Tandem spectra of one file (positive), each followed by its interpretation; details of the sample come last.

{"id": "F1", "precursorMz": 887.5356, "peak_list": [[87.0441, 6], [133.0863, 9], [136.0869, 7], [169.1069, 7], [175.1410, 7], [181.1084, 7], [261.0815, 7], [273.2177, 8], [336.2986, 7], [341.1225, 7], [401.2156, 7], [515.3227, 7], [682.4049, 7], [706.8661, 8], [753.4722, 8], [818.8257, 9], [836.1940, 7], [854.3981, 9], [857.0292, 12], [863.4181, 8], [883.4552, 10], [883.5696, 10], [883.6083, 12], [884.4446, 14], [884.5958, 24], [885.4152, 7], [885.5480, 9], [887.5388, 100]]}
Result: By mass alone: 87.0441 C4H7O2+. No confident formula. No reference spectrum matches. Eluted at 6.7 min.

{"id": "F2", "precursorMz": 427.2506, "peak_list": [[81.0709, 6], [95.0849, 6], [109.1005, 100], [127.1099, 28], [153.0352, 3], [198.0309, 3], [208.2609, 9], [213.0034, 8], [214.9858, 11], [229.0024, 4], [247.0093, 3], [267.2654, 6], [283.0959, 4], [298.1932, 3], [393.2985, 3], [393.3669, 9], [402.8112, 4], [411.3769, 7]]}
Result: By mass alone: 109.1005 C8H13+, 95.0849 C7H11+. No confident formula. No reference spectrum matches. Eluted at 8.3 min.

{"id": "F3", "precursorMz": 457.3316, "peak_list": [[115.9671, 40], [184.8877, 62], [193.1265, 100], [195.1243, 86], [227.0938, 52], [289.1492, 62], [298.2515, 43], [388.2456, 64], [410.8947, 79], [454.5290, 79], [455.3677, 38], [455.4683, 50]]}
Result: Tentative composition C29H45O4+. A better scan would help confirm this. Eluted at 9.8 min.

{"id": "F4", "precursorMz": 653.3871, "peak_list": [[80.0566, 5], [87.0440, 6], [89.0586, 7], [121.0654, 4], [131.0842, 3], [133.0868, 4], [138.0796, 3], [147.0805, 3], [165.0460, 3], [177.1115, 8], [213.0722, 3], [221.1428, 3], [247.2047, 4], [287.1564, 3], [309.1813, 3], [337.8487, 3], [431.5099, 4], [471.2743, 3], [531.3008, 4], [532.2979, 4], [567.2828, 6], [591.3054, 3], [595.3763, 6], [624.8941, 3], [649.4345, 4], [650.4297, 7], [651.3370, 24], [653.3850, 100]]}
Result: Tentative composition C33H58NaO11+. This ion alone may not settle the call. Eluted at 6.4 min.

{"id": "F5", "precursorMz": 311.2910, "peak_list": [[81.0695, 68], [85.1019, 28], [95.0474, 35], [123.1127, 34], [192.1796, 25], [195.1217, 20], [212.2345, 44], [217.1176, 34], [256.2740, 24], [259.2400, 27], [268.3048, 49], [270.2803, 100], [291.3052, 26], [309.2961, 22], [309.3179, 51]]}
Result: By mass alone: 85.1019 C6H13+, 81.0695 C6H9+. No confident formula. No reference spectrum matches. Eluted at 8.1 min.

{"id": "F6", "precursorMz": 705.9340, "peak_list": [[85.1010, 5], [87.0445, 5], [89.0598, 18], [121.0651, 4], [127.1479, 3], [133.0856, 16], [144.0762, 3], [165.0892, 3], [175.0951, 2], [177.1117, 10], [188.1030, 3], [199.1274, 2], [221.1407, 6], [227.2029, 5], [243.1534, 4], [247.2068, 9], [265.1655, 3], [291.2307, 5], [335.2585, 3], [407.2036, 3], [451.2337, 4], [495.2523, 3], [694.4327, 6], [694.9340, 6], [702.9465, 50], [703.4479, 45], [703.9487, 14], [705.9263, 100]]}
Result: By mass alone: 144.0762 C5H10N3O2+, 127.1479 C9H19+, 121.0651 C8H9O+, 89.0598 C4H9O2+, 87.0445 C4H7O2+, 85.1010 C6H13+. No confident formula. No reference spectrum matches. Eluted at 6.2 min.

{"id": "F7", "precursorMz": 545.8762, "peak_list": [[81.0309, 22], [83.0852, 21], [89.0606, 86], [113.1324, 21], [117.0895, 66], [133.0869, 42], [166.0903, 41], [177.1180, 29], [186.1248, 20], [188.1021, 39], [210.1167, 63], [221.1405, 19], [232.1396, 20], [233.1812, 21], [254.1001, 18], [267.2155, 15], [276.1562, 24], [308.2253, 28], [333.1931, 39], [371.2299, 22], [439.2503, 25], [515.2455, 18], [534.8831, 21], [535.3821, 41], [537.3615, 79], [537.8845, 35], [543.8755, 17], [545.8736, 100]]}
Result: By mass alone: 113.1324 C8H17+, 83.0852 C6H11+. No confident formula. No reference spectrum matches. Eluted at 7.0 min.

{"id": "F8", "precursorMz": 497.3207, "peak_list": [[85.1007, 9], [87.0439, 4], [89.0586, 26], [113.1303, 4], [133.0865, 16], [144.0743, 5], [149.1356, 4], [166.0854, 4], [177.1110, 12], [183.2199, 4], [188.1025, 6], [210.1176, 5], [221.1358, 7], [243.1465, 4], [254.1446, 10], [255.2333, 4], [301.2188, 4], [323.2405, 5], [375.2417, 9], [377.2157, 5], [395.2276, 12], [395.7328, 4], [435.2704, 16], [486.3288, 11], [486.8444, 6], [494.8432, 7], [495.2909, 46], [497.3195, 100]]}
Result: By mass alone: 89.0586 C4H9O2+, 87.0439 C4H7O2+, 85.1007 C6H13+. No confident formula. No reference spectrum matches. Eluted at 6.7 min.

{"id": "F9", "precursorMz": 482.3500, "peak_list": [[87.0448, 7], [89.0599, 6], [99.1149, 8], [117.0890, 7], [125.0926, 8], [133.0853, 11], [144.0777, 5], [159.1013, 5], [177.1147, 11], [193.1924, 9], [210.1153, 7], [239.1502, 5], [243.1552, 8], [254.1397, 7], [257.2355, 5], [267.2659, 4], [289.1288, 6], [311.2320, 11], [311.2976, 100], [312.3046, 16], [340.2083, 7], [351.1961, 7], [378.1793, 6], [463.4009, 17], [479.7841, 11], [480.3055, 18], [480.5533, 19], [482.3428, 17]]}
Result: By mass alone: 89.0599 C4H9O2+, 87.0448 C4H7O2+. No confident formula. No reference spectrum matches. Eluted at 7.9 min.

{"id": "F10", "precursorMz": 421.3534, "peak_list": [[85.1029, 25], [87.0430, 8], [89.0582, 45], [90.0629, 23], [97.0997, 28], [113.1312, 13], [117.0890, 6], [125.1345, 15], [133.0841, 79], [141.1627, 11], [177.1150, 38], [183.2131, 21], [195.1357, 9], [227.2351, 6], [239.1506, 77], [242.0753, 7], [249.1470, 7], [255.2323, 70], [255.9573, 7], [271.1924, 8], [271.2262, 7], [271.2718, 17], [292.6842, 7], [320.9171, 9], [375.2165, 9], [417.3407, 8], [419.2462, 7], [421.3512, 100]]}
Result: Composition C23H49O6+; not identified further. A better scan would help confirm this. Some main peaks are unassigned, so the spectrum may be mixed. Eluted at 6.9 min.

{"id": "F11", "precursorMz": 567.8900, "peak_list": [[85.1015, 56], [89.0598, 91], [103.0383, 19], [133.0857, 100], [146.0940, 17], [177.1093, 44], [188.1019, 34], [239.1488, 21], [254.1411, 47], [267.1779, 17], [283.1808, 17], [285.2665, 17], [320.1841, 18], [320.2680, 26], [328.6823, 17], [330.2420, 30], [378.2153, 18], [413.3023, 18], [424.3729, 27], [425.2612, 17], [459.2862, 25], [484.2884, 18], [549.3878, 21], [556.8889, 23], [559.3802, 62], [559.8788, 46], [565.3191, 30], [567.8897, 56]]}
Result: By mass alone: 103.0383 C4H7O3+, 89.0598 C4H9O2+, 85.1015 C6H13+. No confident formula. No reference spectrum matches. Eluted at 7.0 min.

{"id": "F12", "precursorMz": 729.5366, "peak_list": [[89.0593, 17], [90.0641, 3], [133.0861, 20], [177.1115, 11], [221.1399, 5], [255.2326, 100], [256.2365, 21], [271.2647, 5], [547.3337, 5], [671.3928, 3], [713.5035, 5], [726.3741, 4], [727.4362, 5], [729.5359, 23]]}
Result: Likely formula C37H76O13 ([M+H]+, ion C37H77O13+). Likely class: Organooxygen compounds. (p = 0.72). Eluted at 6.8 min.
Possible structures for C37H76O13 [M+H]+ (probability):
- 30% CCCCCCCCCCCCCOCCOCCOCCOCCOCCOCCOCCOCCOCCOCCOCCOCCO
- 70% other
Fragment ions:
- 89.0593 C4H9O2+
- 255.2326 C16H31O2+
- 547.3337 C24H51O13+
- 713.5035 C36H73O13+ (CH4 lost)
- 729.5359 C37H77O13+ (precursor)

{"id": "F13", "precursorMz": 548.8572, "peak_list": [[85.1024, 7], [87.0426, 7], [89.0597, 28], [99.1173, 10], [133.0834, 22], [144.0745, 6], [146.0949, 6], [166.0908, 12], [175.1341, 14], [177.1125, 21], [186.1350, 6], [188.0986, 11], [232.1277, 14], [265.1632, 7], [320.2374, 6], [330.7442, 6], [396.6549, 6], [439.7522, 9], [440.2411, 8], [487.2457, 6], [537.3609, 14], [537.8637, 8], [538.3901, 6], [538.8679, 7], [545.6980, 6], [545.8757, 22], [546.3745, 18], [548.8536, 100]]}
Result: By mass alone: 99.1173 C7H15+, 89.0597 C4H9O2+. No confident formula. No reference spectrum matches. Eluted at 7.0 min.

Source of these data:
Organism or sample type: Homo sapiens
Acquired on: maXis
Study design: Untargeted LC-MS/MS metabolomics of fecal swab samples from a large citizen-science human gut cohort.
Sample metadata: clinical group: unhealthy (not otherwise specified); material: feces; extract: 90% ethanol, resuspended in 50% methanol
Study: AmericanGut3K dataset
